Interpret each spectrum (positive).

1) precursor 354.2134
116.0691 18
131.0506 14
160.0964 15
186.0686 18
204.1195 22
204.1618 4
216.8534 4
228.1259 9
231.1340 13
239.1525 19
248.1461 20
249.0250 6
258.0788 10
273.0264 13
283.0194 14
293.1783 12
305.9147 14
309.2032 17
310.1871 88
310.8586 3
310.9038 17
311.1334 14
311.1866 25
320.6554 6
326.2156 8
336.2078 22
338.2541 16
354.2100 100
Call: Ion formula C15H32NO8+; adduct and structure open. A better scan would help confirm this. RT 131 s.

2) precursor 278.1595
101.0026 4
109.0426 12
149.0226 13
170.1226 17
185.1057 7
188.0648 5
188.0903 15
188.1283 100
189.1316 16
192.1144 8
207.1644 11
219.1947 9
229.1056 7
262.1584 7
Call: Tentative formulas, best first: C12H24NO6+, score 0.28. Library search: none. RT 133 s.

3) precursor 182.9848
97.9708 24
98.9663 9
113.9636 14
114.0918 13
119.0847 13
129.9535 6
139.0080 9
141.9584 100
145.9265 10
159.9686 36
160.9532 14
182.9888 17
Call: Probably not a sample metabolite as such: iron adduct ion, FeC5H7N2O2+. (p = 0.70). RT 133 s.

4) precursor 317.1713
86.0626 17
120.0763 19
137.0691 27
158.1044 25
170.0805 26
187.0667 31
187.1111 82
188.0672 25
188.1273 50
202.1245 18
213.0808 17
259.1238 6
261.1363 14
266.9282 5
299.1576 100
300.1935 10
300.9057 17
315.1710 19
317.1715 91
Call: Ion formula probably C14H25N2O6+. A better scan would help confirm this. (p = 0.76). RT 133 s.
Possible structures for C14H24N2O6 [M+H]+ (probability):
- Mycosporine-lysine, COC1=C(NCCCCC(N)C(=O)O)CC(O)(CO)CC1=O: 0.10
- something else: 0.90
Fragment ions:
- 137.0691: C7H9N2O+
- 170.0805: C8H12NO3+
- 187.1111: C13H15O+
- 188.1273: C9H18NO3+
- 202.1245: C13H16NO+
- 299.1576: C14H23N2O5+ (loss of H2O)
- 317.1715: C14H25N2O6+ precursor

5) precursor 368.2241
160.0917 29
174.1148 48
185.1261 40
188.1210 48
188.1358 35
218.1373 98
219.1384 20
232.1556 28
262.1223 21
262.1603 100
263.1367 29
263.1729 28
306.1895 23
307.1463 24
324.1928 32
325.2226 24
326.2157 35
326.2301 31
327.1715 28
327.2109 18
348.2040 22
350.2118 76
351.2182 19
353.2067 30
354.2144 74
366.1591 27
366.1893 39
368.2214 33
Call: Mass differences fit H2O to 350.2118, C2H2O to 326.2157. Formula: undetermined. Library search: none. RT 135 s.

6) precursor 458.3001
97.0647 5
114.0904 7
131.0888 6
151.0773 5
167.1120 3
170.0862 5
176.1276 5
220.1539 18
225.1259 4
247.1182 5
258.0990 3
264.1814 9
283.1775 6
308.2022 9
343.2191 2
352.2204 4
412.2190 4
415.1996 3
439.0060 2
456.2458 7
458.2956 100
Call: Ion C20H44NO10+, likely [M+H]+ of C20H43NO10; structure open. A better scan would help confirm this. (p = 0.71). RT 136 s.
Possible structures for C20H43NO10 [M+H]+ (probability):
- OCCOCCOCCOCCNCCOCCOCCOCCOCCOCCO: 0.17
- something else: 0.83
Fragment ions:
- 97.0647: C6H9O+
- 114.0904: C6H12NO+
- 176.1276: C8H18NO3+
- 220.1539: C10H22NO4+
- 225.1259: C16H17O+
- 247.1182: C11H19O6+
- 264.1814: C12H26NO5+
- 283.1775: C12H27O7+
- 458.2956: C20H44NO10+ precursor

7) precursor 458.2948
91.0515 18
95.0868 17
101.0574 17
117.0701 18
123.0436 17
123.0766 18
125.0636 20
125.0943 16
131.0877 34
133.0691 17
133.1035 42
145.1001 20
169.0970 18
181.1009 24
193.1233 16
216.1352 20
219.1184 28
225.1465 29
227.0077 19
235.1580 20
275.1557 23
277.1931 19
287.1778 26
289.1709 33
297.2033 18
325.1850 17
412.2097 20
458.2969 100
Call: Ion formula probably C20H44NO10+. A better scan would help confirm this. RT 138 s.

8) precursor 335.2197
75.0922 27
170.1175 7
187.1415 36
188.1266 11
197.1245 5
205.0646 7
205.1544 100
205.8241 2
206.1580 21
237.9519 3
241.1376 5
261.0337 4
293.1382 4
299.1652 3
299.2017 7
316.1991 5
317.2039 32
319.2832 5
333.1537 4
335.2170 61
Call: Tentatively CC(C)(CO)C(O)C(=O)NCCCNC(=O)C(O)C(C)(C)CO (C15H30N2O6, [M+H]+). A better scan would help confirm this. (p = 0.63). RT 141 s.
Possible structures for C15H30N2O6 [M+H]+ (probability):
- CC(C)(CO)C(O)C(=O)NCCCNC(=O)C(O)C(C)(C)CO: 0.63
- something else: 0.37
Fragment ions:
- 75.0922: C3H11N2+
- 170.1175: C9H16NO2+
- 188.1266: C9H18NO3+
- 205.1544: C9H21N2O3+
- 241.1376: C8H21N2O6+ (loss of C7H10)
- 317.2039: C15H29N2O5+ (loss of H2O)
- 335.2170: C15H31N2O6+ precursor

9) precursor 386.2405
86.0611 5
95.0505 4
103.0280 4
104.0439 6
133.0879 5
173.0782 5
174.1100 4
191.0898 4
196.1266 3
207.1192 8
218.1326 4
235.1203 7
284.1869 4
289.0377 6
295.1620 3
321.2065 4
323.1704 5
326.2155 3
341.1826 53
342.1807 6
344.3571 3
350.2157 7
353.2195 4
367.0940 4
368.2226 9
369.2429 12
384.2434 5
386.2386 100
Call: Ion formula probably C20H33N3NaO3+. A better scan would help confirm this. (p = 0.69). RT 141 s.
Fragment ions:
- 86.0611: C4H8NO+
- 95.0505: C6H7O+
- 341.1826: C18H26N2NaO3+ (loss of C2H7N)
- 342.1807: C17H25N3NaO3+ (loss of C3H8)
- 386.2386: C20H33N3NaO3+ precursor

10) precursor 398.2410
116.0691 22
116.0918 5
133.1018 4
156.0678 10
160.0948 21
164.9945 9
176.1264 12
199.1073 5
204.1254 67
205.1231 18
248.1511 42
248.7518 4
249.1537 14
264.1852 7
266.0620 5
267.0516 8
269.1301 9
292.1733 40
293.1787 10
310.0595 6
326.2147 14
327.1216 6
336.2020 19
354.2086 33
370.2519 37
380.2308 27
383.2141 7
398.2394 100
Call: Ion C17H36NO9+, likely [M+H]+ of C17H35NO9; structure open. A better scan would help confirm this. (p = 0.86). RT 143 s.
Possible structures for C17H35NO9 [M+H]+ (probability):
- O=CN(CCOCCOCCOCCO)CCOCCOCCOCCO (in silico): 0.10
- something else: 0.90
Fragment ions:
- 116.0691: C5H10NO2+
- 133.1018: C10H13+
- 160.0948: C7H14NO3+
- 176.1264: C8H18NO3+
- 205.1231: C13H17O2+
- 248.1511: C11H22NO5+
- 292.1733: C13H26NO6+
- 326.2147: C14H32NO7+ (loss of C3H4O2)
- 336.2020: C15H30NO7+ (loss of C2H6O2)
- 354.2086: C15H32NO8+ (loss of C2H4O)
- 380.2308: C17H34NO8+ (loss of H2O)
- 398.2394: C17H36NO9+ precursor

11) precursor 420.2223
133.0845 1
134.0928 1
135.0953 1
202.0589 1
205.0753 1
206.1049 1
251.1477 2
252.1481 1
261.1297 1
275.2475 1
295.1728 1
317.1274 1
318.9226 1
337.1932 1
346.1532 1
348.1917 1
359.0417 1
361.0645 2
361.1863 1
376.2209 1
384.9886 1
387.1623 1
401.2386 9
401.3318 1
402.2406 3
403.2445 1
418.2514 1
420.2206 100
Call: Ion formula probably C17H35NNaO9+. Another ion of the same compound would help confirm this. RT 143 s.

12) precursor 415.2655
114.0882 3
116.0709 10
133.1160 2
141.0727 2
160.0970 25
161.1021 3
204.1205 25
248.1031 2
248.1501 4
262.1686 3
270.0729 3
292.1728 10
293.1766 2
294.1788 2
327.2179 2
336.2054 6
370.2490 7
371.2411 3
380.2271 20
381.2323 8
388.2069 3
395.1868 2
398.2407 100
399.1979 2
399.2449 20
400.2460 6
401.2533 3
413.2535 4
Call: Ion formula probably C17H39N2O9+. Another ion of the same compound would help confirm this. (p = 0.83). RT 143 s.
Fragment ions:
- 116.0709: C5H10NO2+
- 160.0970: C7H14NO3+
- 204.1205: C9H18NO4+
- 380.2271: C17H34NO8+ (loss of H2O + NH3)
- 398.2407: C17H36NO9+ (loss of NH3)

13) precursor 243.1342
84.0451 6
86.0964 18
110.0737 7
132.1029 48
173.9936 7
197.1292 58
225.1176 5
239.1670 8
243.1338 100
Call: Ion C11H19N2O4+, likely [M+H]+ of C11H18N2O4; structure open. (p = 0.81). RT 144 s.
Possible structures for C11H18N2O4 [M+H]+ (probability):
- Pyroglutamylleucine, CC(C)CC(NC(=O)C1CCC(=O)N1)C(=O)O: 0.43
- PyroglutamylIsoleucine, CCC(C)C(NC(=O)C1CCC(=O)N1)C(=O)O: 0.09
- something else: 0.48
Fragment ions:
- 84.0451: C4H6NO+
- 86.0964: C5H12N+
- 132.1029: C6H14NO2+
- 197.1292: C10H17N2O2+ (loss of CH2O2)
- 243.1338: C11H19N2O4+ precursor

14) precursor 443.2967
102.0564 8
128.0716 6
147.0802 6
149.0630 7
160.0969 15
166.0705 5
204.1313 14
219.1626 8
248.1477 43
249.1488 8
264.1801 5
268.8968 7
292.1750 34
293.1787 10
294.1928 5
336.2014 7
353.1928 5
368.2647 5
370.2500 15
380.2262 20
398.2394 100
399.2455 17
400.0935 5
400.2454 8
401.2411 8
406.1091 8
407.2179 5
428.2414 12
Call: Mass differences fit C2H7N to 398.2394. By mass alone: 102.0564 C4H8NO2+. Formula: undetermined. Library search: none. RT 144 s.

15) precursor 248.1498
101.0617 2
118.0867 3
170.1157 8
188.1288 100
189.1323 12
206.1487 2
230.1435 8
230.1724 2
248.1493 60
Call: Ion C11H22NO5+, likely [M+H]+ of C11H21NO5; structure open. (p = 0.83). RT 146 s.
Fragment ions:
- 170.1157: C9H16NO2+ (loss of C2H6O3)
- 188.1288: C9H18NO3+ (loss of C2H4O2)
- 248.1493: C11H22NO5+ precursor

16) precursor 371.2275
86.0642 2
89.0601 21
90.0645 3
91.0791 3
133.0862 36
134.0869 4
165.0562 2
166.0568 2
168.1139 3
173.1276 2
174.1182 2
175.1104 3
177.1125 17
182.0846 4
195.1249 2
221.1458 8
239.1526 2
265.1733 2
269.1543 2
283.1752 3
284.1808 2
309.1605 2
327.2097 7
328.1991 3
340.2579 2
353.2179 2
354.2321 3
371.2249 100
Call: Ion formula probably C16H35O9+. (p = 0.82). RT 147 s.
Fragment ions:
- 89.0601: C4H9O2+
- 133.0862: C6H13O3+
- 165.0562: C9H9O3+
- 175.1104: C12H15O+
- 177.1125: C8H17O4+
- 283.1752: C12H27O7+ (loss of C4H8O2)
- 353.2179: C16H33O8+ (loss of H2O)

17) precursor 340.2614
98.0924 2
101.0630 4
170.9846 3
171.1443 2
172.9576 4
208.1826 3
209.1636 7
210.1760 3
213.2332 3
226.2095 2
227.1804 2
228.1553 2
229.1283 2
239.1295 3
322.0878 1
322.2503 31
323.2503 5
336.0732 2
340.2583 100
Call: Ion C18H34N3O3+, likely [M+H]+ of C18H33N3O3; structure open. A better scan would help confirm this. (p = 0.77). RT 147 s.
Possible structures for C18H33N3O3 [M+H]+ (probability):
- O=C1CCCCCNC(=O)CCCCCNC(=O)CCCCCN1: 0.35
- 1-[4,6-bis(1-hydroxypentyl)-1,3,5-triazin-2-yl]pentan-1-ol, CCCCC(O)c1nc(C(O)CCCC)nc(C(O)CCCC)n1: 0.03
- something else: 0.62
Fragment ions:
- 209.1636: C12H21N2O+
- 213.2332: C13H29N2+
- 227.1804: C17H23+
- 322.2503: C18H32N3O2+ (loss of H2O)
- 340.2583: C18H34N3O3+ precursor

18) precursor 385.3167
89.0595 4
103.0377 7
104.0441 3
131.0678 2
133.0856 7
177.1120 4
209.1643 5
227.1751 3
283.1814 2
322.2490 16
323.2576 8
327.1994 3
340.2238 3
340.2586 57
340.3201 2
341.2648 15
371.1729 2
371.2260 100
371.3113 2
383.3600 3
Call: Mass differences fit C2H7N to 340.2586. By mass alone: 103.0377 C4H7O3+. Formula: undetermined. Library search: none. RT 147 s.

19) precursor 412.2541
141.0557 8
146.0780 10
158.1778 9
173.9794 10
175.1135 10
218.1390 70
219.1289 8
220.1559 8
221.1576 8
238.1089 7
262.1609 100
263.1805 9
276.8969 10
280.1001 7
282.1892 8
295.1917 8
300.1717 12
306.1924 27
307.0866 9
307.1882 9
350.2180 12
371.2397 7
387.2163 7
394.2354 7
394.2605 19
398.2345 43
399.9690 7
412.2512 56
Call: Ion formula probably C18H38NO9+. Another ion of the same compound would help confirm this. (p = 0.86). RT 149 s.
Fragment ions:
- 141.0557: C7H9O3+
- 175.1135: C12H15O+
- 218.1390: C10H20NO4+
- 220.1559: C10H22NO4+
- 282.1892: C12H28NO6+
- 295.1917: C17H27O4+
- 306.1924: C14H28NO6+
- 350.2180: C16H32NO7+ (loss of C2H6O2)
- 398.2345: C17H36NO9+ (loss of CH2)
- 412.2512: C18H38NO9+ precursor

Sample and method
Source: Homo sapiens
Acquired on: maXis
Preparation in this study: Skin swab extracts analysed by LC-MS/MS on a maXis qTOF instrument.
Sample metadata: material: skin swab extract
Study: skin swabs
Tags: skin swabs, lesions
